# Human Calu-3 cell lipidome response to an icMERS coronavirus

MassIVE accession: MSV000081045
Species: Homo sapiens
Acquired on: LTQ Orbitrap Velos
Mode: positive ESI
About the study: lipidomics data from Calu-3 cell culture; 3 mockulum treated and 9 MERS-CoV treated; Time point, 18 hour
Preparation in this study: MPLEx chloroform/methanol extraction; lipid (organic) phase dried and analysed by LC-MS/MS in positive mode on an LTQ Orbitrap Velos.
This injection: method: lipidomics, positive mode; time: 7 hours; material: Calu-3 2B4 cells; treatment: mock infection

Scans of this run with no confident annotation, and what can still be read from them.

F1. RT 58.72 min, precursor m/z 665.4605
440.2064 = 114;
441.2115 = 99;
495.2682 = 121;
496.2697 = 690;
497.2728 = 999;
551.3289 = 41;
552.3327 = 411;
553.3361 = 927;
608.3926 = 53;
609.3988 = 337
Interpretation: Tentative composition C42H64O4P+. What was isolated is the M+2 isotope of that ion.

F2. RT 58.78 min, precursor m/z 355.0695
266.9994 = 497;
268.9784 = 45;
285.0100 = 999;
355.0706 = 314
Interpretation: Reads as siloxane background ion. Confidence 0.95.

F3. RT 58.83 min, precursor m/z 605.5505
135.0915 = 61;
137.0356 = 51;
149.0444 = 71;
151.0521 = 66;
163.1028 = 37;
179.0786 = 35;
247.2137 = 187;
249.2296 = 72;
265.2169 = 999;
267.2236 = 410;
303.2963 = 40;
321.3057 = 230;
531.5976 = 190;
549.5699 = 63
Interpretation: Composition C39H73O4+; not identified further. This scan alone may not settle the call.

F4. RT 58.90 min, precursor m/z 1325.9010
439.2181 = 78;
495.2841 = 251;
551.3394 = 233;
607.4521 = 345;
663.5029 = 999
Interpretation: Tentative composition C84H127O8P2+. This ion alone may not settle the call. Much of the strong signal is not assigned to this ion.

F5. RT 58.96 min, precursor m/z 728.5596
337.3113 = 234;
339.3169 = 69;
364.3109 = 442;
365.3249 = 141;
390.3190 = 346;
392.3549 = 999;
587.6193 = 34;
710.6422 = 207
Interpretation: Tentative composition C41H79NO7P+. This scan alone may not settle the call.

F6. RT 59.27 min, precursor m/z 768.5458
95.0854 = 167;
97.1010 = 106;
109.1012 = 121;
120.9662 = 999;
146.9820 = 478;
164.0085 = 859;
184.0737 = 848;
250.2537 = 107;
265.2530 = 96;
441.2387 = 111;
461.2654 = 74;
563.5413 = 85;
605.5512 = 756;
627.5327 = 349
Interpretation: Low-mass fragments fit 109.1012 C8H13+, 97.1010 C7H13+, 95.0854 C7H11+.

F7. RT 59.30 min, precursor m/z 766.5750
361.2966 = 220;
378.3123 = 151 (C20H45NO3P+);
389.4062 = 60;
392.3452 = 52;
406.3599 = 999;
625.6036 = 61;
668.5753 = 63 (C40H79NO4P+ (loss of C4H2O3));
707.6278 = 228;
748.6876 = 158
Interpretation: Tentative composition C44H81NO7P+. This scan alone may not settle the call. Confidence 0.69.

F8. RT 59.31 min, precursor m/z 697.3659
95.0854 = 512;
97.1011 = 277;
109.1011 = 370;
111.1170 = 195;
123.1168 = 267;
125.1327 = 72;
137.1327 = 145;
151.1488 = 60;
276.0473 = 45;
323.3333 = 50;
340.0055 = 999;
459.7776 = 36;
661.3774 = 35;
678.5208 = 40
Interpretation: Low-mass fragments fit 151.1488 C11H19+, 137.1327 C10H17+, 125.1327 C9H17+, 123.1168 C9H15+, 111.1170 C8H15+, 109.1011 C8H13+, 97.1011 C7H13+, 95.0854 C7H11+.
